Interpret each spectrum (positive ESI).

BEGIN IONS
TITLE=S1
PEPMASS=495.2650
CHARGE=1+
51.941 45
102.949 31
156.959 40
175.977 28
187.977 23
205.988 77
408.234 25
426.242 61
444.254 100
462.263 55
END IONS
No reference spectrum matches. No confident formula. It comes off at 521 s.

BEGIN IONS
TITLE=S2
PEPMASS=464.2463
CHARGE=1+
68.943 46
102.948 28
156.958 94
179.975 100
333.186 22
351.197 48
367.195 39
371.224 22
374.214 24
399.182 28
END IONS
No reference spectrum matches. No confident formula. It comes off at 521 s.

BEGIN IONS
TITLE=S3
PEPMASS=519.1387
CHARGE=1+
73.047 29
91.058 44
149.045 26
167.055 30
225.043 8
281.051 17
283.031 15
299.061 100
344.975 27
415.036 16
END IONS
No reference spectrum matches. No confident formula. It comes off at 522 s.

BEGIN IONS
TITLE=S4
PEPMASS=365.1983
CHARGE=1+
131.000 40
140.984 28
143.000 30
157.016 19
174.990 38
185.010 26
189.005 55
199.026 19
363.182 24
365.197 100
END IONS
Likely metal adduct ion. (p = 0.74). It comes off at 523 s.

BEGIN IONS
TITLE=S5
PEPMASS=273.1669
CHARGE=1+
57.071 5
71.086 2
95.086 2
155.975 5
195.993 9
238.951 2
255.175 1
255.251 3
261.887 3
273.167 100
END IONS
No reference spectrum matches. No confident formula. Fragments with one fitting formula: 95.086 C7H11+, 71.086 C5H11+, 57.071 C4H9+. It comes off at 525 s.

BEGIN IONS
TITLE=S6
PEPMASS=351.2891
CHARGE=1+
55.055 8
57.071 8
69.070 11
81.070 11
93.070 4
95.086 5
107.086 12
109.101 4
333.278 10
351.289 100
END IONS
Fragments: 107.086 C8H11+, 81.070 C6H9+, 69.070 C5H9+, 57.071 C4H9+. Tentatively 3,4-Dimethyl-5-pentyl-2-furanundecanoic acid, CCCCCc1oc(CCCCCCCCCCC(=O)O)c(C)c1C or a related isomer (C22H38O3, [M+H]+). (p = 0.60). It comes off at 526 s.
Structure candidates for C22H38O3 [M+H]+, most likely first: 3,4-Dimethyl-5-pentyl-2-furanundecanoic acid, CCCCCc1oc(CCCCCCCCCCC(=O)O)c(C)c1C (0.60); none of these (0.40)

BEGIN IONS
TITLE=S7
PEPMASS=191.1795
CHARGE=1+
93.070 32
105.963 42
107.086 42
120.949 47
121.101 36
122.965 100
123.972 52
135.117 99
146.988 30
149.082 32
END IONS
Assigned ions: 135.117 C10H15+, 121.101 C9H13+, 107.086 C8H11+. Ion formula probably C14H23+. Much of the strong signal is not assigned to this ion. It comes off at 537 s.

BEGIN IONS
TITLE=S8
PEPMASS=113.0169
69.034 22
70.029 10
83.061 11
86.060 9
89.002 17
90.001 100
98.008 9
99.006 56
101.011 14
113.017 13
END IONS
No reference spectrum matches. No confident formula. It comes off at 537 s.

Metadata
Acquired on: Q Exactive
Run type: pooled QC
Method: polar C18, positive mode, Q Exactive
Title: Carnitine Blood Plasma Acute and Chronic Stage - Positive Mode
